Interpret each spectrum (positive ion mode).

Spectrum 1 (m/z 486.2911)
61.029 40
69.034 52 C4H5O+
79.055 31
81.070 972 C6H9+
85.029 911 C4H5O2+
91.039 87 C3H7O3+
97.029 181 C5H5O2+
99.044 31
109.029 59 C6H5O2+
127.039 388 C6H7O3+
145.050 999 C6H9O4+
163.060 276 C6H11O5+
203.107 37
259.096 55 C15H15O4+
What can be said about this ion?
Tentatively CCCCCCCCCOC1OC(CO)C(OC2OC(CO)C(O)C(O)C2O)C(O)C1O or a related isomer (C21H40O11, [M+NH4]+). Likely class: Fatty Acyls. RT 343 s.
Structure candidates for C21H40O11 [M+NH4]+, most likely first: CCCCCCCCCOC1OC(CO)C(OC2OC(CO)C(O)C(O)C2O)C(O)C1O: 14%; other: 86%

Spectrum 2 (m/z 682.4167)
99.081 38
107.086 38
173.132 31
180.086 32
187.148 44 C14H19+
201.164 42 C15H21+
203.143 50 C14H19O+
205.158 41 C14H21O+
223.169 30
281.190 51 C20H25O+
299.202 55
363.268 42 C26H35O+
385.274 63 C25H37O3+
391.299 30
403.299 105
409.267 39
421.310 226
439.321 172 C29H43O3+
449.304 75
457.331 999 C29H45O4+
467.316 158
485.326 39
503.338 76 C30H47O6+
Annotation?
Tentatively Ilexsaponin A1, CC1CCC2(C(=O)OC3OC(CO)C(O)C(O)C3O)CCC3(C)C(=CCC4C5(C)CCC(O)C(C)(C(=O)O)C5CCC43C)C2C1(C)O or a related isomer (C36H56O11, [M+NH4]+). RT 337 s.

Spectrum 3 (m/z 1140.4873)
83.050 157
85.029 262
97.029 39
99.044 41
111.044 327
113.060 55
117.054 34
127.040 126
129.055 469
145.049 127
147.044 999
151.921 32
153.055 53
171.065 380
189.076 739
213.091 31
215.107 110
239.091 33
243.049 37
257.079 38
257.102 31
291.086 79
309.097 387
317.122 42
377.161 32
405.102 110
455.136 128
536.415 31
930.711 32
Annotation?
By mass alone: 153.055 C8H9O3+, 129.055 C6H9O3+, 127.040 C6H7O3+, 113.060 C6H9O2+, 111.044 C6H7O2+, 85.029 C4H5O2+, 83.050 C5H7O+. No formula scored well. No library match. RT 334 s.

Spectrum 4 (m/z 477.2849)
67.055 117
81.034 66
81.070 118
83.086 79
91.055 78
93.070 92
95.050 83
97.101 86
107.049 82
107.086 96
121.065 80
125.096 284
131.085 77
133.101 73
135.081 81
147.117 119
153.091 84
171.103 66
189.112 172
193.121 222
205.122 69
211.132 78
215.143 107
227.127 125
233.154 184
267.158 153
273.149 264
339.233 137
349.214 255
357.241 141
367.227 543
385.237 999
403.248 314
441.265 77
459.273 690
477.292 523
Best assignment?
By mass alone: 147.117 C11H15+, 135.081 C9H11O+, 133.101 C10H13+, 131.085 C10H11+, 125.096 C8H13O+, 121.065 C8H9O+, 107.086 C8H11+, 107.049 C7H7O+, 97.101 C7H13+, 95.050 C6H7O+, 93.070 C7H9+, 83.086 C6H11+, 81.070 C6H9+. No formula scored well. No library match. RT 349 s.

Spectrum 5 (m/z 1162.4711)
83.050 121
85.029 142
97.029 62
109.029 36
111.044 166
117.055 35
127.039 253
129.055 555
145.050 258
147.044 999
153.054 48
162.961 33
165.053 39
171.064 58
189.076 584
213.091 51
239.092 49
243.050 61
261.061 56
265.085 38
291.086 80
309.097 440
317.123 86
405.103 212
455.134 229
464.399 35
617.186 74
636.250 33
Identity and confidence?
By mass alone: 145.050 C6H9O4+, 129.055 C6H9O3+, 127.039 C6H7O3+, 111.044 C6H7O2+, 97.029 C5H5O2+, 85.029 C4H5O2+, 83.050 C5H7O+. No formula scored well. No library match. RT 347 s.

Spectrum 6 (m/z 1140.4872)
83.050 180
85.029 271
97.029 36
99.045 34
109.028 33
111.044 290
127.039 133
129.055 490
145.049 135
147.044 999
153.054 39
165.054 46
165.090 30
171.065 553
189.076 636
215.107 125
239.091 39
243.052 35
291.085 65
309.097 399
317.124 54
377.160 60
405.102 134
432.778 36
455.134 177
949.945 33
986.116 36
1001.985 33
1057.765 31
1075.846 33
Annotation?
By mass alone: 129.055 C6H9O3+, 127.039 C6H7O3+, 111.044 C6H7O2+, 85.029 C4H5O2+, 83.050 C5H7O+. No formula scored well. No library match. RT 335 s.

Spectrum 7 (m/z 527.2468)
109.101 7
243.048 16 C8H12NaO7+
245.063 22 C8H14NaO7+
261.181 14
263.198 11 C15H28NaO2+
279.192 40 C15H28NaO3+
287.037 86 C9H12NaO9+
289.053 197 C9H14NaO9+
441.246 21 C21H38NaO8+ (loss of C3H2O3)
465.245 14 C23H38NaO8+ (loss of CH2O3)
483.256 170 C23H40NaO9+ (loss of CO2)
509.236 30 C24H38NaO10+ (loss of H2O)
527.246 999 precursor
Annotation?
Ion C24H40NaO11+, likely [M+Na]+ of C24H40O11; structure open. RT 336 s.

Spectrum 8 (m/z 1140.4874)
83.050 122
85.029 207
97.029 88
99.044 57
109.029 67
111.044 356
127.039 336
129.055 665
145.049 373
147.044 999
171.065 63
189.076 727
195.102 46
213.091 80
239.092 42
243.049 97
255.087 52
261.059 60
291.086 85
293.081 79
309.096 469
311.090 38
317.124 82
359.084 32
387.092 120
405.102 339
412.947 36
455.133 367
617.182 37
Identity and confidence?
By mass alone: 145.049 C6H9O4+, 129.055 C6H9O3+, 127.039 C6H7O3+, 111.044 C6H7O2+, 109.029 C6H5O2+, 99.044 C5H7O2+, 97.029 C5H5O2+, 83.050 C5H7O+. No formula scored well. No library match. RT 344 s.

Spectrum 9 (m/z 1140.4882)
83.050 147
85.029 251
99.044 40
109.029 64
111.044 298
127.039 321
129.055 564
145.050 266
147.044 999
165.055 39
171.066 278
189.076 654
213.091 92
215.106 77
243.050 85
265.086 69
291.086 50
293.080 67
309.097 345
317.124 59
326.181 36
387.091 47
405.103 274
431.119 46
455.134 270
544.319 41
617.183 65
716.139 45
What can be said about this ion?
By mass alone: 171.066 C8H11O4+, 145.050 C6H9O4+, 129.055 C6H9O3+, 127.039 C6H7O3+, 111.044 C6H7O2+, 109.029 C6H5O2+, 85.029 C4H5O2+, 83.050 C5H7O+. No formula scored well. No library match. RT 340 s.

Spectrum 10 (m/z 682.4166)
99.081 38
107.086 48 C8H11+
135.117 30
147.116 34
173.132 36
180.087 48 C6H14NO5+
187.148 48 C14H19+
203.143 60 C14H19O+
211.147 33
253.195 31
281.190 49 C20H25O+
299.200 43 C20H27O2+
305.249 39
349.250 49
363.269 44 C26H35O+
385.273 70 C25H37O3+
391.299 51
403.299 123
421.310 281
439.321 165 C29H43O3+
449.305 55
457.331 999 C29H45O4+
467.317 201
485.330 50
What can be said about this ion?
Tentatively Ilexsaponin A1, CC1CCC2(C(=O)OC3OC(CO)C(O)C(O)C3O)CCC3(C)C(=CCC4C5(C)CCC(O)C(C)(C(=O)O)C5CCC43C)C2C1(C)O or a related isomer (C36H56O11, [M+NH4]+). RT 338 s.

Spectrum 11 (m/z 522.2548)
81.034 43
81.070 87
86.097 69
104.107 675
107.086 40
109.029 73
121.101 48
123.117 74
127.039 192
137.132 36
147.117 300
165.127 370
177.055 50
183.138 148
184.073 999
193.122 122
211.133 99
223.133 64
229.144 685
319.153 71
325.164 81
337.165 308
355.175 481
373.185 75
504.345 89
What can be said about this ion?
By mass alone: 165.127 C11H17O+, 147.117 C11H15+, 127.039 C6H7O3+, 123.117 C9H15+, 109.029 C6H5O2+, 104.107 C5H14NO+, 86.097 C5H12N+, 81.070 C6H9+. Often a marker: 104.107 (choline); isomers are possible. No formula scored well. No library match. RT 347 s.

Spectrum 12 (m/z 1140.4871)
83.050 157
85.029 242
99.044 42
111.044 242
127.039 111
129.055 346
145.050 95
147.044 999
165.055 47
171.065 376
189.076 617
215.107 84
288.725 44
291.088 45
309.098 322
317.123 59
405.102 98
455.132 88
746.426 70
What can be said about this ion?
By mass alone: 145.050 C6H9O4+, 129.055 C6H9O3+, 127.039 C6H7O3+, 111.044 C6H7O2+, 85.029 C4H5O2+, 83.050 C5H7O+. No formula scored well. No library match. RT 339 s.

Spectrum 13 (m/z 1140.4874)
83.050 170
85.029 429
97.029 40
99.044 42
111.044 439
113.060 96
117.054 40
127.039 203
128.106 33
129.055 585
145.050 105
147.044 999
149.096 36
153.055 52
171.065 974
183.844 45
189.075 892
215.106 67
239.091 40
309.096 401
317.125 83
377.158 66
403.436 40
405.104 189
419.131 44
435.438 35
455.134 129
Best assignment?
By mass alone: 153.055 C8H9O3+, 145.050 C6H9O4+, 129.055 C6H9O3+, 127.039 C6H7O3+, 113.060 C6H9O2+, 111.044 C6H7O2+, 85.029 C4H5O2+. No formula scored well. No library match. RT 336 s.

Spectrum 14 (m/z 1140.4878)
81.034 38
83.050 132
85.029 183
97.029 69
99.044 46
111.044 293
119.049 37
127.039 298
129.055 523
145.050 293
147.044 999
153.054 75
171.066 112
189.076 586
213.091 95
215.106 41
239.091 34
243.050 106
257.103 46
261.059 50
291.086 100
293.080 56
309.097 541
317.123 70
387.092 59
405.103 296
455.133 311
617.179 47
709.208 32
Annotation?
By mass alone: 153.054 C8H9O3+, 145.050 C6H9O4+, 129.055 C6H9O3+, 127.039 C6H7O3+, 111.044 C6H7O2+, 97.029 C5H5O2+, 85.029 C4H5O2+, 83.050 C5H7O+. No formula scored well. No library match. RT 341 s.

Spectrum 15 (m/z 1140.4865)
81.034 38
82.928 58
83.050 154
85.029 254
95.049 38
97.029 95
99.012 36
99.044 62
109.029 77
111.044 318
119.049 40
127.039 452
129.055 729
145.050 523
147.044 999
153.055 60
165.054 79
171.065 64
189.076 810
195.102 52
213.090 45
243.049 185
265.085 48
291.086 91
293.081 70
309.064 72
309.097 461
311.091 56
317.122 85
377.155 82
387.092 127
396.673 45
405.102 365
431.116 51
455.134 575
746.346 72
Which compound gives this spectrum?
By mass alone: 171.065 C8H11O4+, 153.055 C8H9O3+, 145.050 C6H9O4+, 129.055 C6H9O3+, 127.039 C6H7O3+, 111.044 C6H7O2+, 109.029 C6H5O2+, 99.044 C5H7O2+, 97.029 C5H5O2+, 85.029 C4H5O2+, 83.050 C5H7O+. No formula scored well. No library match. RT 346 s.

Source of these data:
Organism: Amelanchier arborea
Acquired on: Orbitrap Fusion
Study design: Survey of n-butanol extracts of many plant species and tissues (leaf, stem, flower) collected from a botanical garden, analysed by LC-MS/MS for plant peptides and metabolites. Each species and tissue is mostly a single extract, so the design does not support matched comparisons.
Material: leaf
Setting: botanical garden, adult live plants
Title: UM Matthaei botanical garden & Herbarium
Tags: Plant peptides
